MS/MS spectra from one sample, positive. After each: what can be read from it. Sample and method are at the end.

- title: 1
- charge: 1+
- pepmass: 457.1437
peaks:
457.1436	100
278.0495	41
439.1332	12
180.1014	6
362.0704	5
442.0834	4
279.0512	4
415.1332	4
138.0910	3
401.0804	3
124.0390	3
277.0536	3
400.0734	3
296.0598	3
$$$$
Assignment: Mass differences fit H2O to 439.1332. Fragments with one fitting formula: 138.0910 C8H12NO+, 124.0390 C6H6NO2+. Formula: undetermined. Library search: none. tR 3.9 min.

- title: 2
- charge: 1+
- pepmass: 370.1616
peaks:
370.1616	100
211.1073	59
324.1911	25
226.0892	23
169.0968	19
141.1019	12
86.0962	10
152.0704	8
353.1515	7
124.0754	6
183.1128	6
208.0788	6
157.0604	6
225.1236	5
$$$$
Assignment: Best ion formula, uncertain: C19H25NNaO5+. This scan alone may not settle the call. tR 3.9 min.

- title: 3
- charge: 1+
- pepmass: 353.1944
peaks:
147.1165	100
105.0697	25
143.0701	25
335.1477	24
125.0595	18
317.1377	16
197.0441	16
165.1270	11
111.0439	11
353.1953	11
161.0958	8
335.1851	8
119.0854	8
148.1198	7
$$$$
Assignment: Best ion formula, uncertain: C19H29O6+. (p = 0.82). tR 3.9 min.
Fragment ions: 105.0697 C8H9+ | 111.0439 C6H7O2+ | 119.0854 C9H11+ | 125.0595 C7H9O2+ | 143.0701 C7H11O3+ | 147.1165 C11H15+ | 161.0958 C11H13O+ | 165.1270 C11H17O+ | 197.0441 C9H9O5+ | 335.1851 C19H27O5+ (loss of H2O) | 353.1953 C19H29O6+ (precursor)

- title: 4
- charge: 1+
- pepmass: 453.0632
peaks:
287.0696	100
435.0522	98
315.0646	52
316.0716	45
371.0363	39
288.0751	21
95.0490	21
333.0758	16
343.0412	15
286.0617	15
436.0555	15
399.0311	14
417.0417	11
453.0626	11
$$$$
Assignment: Likely formula C23H16O8S ([M+H]+, ion C23H17O8S+). (p = 0.78). tR 3.9 min.
Fragment ions: 95.0490 C6H7O+ | 286.0617 C19H10O3+• | 287.0696 C19H11O3+ | 315.0646 C20H11O4+ | 316.0716 C20H12O4+• | 333.0758 C20H13O5+ | 343.0412 C21H11O3S+ | 417.0417 C23H13O6S+ (loss of 2 H2O) | 435.0522 C23H15O7S+ (loss of H2O) | 453.0626 C23H17O8S+ (precursor)

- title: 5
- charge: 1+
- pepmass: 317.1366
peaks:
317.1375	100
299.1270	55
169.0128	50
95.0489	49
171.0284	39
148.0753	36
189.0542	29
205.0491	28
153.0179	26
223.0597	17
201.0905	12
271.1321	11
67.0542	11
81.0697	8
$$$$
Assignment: Mass differences fit H2O to 299.1270, CH2O2 to 271.1321. Tentative formulas, best first: C18H21O5+ (84% of fragment height). Under C18H21O5+: main product ions: 299.1270 C18H19O4+, 271.1321 C17H19O3+, 223.0597 C11H11O5+, 205.0491 C11H9O4+, 201.0905 C13H13O2+, 189.0542 C11H9O3+, 171.0284 C7H7O5+, 169.0128 C7H5O5+, 153.0179 C7H5O4+, 95.0489 C6H7O+, 81.0697 C6H9+, 67.0542 C5H7+. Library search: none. tR 3.9 min.

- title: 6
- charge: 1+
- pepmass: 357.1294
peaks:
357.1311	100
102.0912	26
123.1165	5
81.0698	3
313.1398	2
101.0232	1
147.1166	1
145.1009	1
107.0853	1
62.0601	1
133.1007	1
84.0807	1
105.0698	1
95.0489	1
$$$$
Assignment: Best ion formula, uncertain: C18H22NaO6+. This scan alone may not settle the call. tR 3.9 min.

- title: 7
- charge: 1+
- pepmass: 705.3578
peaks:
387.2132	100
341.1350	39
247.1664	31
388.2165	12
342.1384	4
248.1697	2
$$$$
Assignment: Tentative formulas, best first: C39H54NaO10+ (95% of fragment height). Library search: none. tR 3.9 min.

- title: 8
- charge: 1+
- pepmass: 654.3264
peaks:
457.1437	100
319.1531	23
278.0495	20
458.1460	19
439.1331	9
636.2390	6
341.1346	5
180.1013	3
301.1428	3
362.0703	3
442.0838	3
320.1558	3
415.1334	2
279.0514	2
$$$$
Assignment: Best ion formula, uncertain: C36H48NO10+. This ion alone may not settle the call. Some main peaks are unassigned, so the spectrum may be mixed. tR 3.9 min.

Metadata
Source: Alternaria
Mass spectrometer: Q Exactive
Study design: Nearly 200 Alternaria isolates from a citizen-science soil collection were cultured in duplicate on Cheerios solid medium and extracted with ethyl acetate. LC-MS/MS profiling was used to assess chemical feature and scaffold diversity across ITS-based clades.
Extract: ethyl acetate
Method: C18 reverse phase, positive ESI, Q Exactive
Material: fungal culture extract
Time: 3 weeks
Title: Chemical and Genetic Fungal Diversity
